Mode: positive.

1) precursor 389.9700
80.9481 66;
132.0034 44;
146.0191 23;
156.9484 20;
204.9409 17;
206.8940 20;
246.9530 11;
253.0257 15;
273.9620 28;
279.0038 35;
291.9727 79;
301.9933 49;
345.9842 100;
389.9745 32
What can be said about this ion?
Reads as inorganic or metal-containing ion. Eluted at 0.3 min.

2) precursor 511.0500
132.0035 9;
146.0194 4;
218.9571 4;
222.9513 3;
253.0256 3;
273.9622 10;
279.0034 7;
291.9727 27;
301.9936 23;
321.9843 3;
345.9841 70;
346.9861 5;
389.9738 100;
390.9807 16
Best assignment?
Reads as inorganic or metal-containing ion. Eluted at 0.3 min.

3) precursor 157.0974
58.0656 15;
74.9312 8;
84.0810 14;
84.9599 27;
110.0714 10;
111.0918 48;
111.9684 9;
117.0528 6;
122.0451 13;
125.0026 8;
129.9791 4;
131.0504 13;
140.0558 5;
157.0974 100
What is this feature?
Ion C7H13N2O2+, likely [M+H]+ of C7H12N2O2; structure open. Eluted at 0.4 min.

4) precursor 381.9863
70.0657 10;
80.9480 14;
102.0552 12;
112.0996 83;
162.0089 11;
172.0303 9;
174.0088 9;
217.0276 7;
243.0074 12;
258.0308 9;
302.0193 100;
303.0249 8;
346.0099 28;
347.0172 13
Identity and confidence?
Reads as iron adduct ion (FeC13H12NO9+). Eluted at 0.4 min.

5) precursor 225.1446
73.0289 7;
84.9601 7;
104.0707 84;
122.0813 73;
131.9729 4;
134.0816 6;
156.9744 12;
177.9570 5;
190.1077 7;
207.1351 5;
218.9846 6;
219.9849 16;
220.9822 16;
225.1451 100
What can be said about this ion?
Ion formula probably C8H21N2O5+. Eluted at 0.4 min.
Peak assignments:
  m/z 73.0289 C3H5O2+ (C5H16N2O3 lost)
  m/z 104.0707 C4H10NO2+ (C4H11NO3 lost)
  m/z 122.0813 C4H12NO3+ (C4H9NO2 lost)
  m/z 134.0816 C5H12NO3+ (C3H9NO2 lost)
  m/z 190.1077 C8H16NO4+ (H2O + NH3 lost)
  m/z 207.1351 C8H19N2O4+ (H2O lost)
  m/z 225.1451 precursor

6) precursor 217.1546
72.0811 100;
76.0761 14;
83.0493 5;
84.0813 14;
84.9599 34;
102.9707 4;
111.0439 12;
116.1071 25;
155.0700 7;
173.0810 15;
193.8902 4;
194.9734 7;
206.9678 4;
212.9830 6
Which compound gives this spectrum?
Ion formula probably C10H21N2O3+. Class: Carboxylic acids and derivatives. Eluted at 0.5 min.
Peak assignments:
  m/z 72.0811 C4H10N+ (C6H11NO3 lost)
  m/z 76.0761 C3H10NO+ (C7H11NO2 lost)
  m/z 83.0493 C5H7O+ (C5H14N2O2 lost)
  m/z 84.0813 C5H10N+ (C5H11NO3 lost)
  m/z 111.0439 C6H7O2+ (C4H14N2O lost)
  m/z 116.1071 C6H14NO+ (C4H7NO2 lost)
Ranked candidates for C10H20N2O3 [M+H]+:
  0.33 Valylvaline, CC(C)C(N)C(=O)NC(C(=O)O)C(C)C
  0.67 not listed

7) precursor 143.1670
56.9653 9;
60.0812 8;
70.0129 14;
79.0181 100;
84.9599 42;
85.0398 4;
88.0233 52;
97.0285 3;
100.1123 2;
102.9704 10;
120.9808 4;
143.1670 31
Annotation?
Unknown. Eluted at 2.6 min.

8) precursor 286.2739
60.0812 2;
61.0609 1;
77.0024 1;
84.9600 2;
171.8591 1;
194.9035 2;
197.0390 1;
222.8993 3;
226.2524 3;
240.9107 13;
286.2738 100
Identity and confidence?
Ion formula probably C17H36NO2+. Eluted at 2.7 min.

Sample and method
Source given for the study: environmental samples
Instrument: Q Exactive
Preparation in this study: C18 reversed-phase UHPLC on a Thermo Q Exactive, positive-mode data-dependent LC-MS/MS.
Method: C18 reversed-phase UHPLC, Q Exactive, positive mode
Project: EMP 500 Metabolomics
MassIVE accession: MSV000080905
